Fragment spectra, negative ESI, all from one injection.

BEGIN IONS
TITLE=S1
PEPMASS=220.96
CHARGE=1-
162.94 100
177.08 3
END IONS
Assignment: Tentatively 2,4-Dichlorophenoxyacetic acid, O=C(O)COc1ccc(Cl)cc1Cl (C8H6Cl2O3, [M-H]-). Likely class: Benzene and substituted derivatives. The selected precursor is its M+2 isotope peak. Observed at 1474 s. Collision energy 35.

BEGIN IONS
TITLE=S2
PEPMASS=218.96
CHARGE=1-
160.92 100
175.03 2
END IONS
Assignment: Composition C8H5Cl2O3-; not identified further. This scan alone may not settle the call. Observed at 1475 s. Collision energy 35.

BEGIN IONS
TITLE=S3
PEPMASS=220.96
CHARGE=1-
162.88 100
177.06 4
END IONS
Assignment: Tentative composition C8H5Cl2O3-. The selected precursor is its M+2 isotope peak. Observed at 1476 s. Collision energy 35.

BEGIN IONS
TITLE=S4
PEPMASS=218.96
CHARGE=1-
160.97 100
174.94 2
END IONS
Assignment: Tentative composition C8H5Cl2O3-. Observed at 1477 s. Collision energy 35.

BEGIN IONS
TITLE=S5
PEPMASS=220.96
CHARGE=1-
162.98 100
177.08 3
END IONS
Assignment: Tentative composition C8H5Cl2O3-. The selected precursor is its M+2 isotope peak. Observed at 1478 s. Collision energy 35.

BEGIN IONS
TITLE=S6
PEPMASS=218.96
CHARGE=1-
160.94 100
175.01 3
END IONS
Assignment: Composition C8H5Cl2O3-; not identified further. This scan alone may not settle the call. Observed at 1479 s. Collision energy 35.

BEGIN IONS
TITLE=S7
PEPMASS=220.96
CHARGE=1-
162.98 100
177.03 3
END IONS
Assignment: Tentative composition C8H5Cl2O3-. The selected precursor is its M+2 isotope peak. Observed at 1479 s. Collision energy 35.

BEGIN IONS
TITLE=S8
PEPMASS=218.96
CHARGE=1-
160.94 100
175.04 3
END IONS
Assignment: Tentative composition C8H5Cl2O3-. This scan alone may not settle the call. Observed at 1481 s. Collision energy 35.

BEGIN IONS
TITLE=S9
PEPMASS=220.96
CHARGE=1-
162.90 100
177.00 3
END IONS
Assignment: Tentative composition C8H5Cl2O3-. The selected precursor is its M+2 isotope peak. Observed at 1481 s. Collision energy 35.

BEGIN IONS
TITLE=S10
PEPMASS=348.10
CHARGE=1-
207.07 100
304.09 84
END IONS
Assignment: [M-H]- of C16H19N3O4S; a weak lead is Ampicillin, CC1(C)SC2C(NC(=O)C(N)c3ccccc3)C(=O)N2C1C(=O)O or something close to it. This scan alone may not settle the call. Observed at 1482 s. Collision energy 35.
Chance of each structure for C16H19N3O4S [M-H]-: Ampicillin, CC1(C)SC2C(NC(=O)C(N)c3ccccc3)C(=O)N2C1C(=O)O 0.56; CC1(C)SC2CN(NC(=O)Cc3ccccc3)C(=O)N2C1C(=O)O 0.06; Penicillin T, CC1(C)SC2C(NC(=O)Cc3ccc(N)cc3)C(=O)N2C1C(=O)O 0.06; cephradine, CC1=C(C(=O)O)N2C(=O)C(NC(=O)C(N)C3=CCC=CC3)C2SC1 0.04; not listed 0.28

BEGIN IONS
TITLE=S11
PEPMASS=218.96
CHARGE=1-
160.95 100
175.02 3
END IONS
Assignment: Tentative composition C8H5Cl2O3-. Observed at 1483 s. Collision energy 35.

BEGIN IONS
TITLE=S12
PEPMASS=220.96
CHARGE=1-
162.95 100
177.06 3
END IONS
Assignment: Composition C8H5Cl2O3-; not identified further. The selected precursor is its M+2 isotope peak. Observed at 1483 s. Collision energy 35.

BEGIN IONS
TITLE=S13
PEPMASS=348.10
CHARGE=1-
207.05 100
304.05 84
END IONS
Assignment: [M-H]- of C16H19N3O4S; a weak lead is Ampicillin, CC1(C)SC2C(NC(=O)C(N)c3ccccc3)C(=O)N2C1C(=O)O or something close to it. This scan alone may not settle the call. Observed at 1484 s. Collision energy 35.
Chance of each structure for C16H19N3O4S [M-H]-: Ampicillin, CC1(C)SC2C(NC(=O)C(N)c3ccccc3)C(=O)N2C1C(=O)O 0.56; CC1(C)SC2CN(NC(=O)Cc3ccccc3)C(=O)N2C1C(=O)O 0.06; Penicillin T, CC1(C)SC2C(NC(=O)Cc3ccc(N)cc3)C(=O)N2C1C(=O)O 0.06; cephradine, CC1=C(C(=O)O)N2C(=O)C(NC(=O)C(N)C3=CCC=CC3)C2SC1 0.04; not listed 0.28

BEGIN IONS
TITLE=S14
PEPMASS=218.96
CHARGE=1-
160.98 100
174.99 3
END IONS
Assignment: Tentative composition C8H5Cl2O3-. Observed at 1484 s. Collision energy 35.

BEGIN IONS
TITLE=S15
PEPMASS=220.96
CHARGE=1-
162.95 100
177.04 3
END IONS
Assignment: Tentative composition C8H5Cl2O3-. The selected precursor is its M+2 isotope peak. Observed at 1485 s. Collision energy 35.

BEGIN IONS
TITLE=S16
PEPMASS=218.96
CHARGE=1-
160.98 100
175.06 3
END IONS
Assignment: Tentative composition C8H5Cl2O3-. This scan alone may not settle the call. Observed at 1486 s. Collision energy 35.

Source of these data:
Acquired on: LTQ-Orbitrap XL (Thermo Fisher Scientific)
Run details: a blank or control run
Dataset: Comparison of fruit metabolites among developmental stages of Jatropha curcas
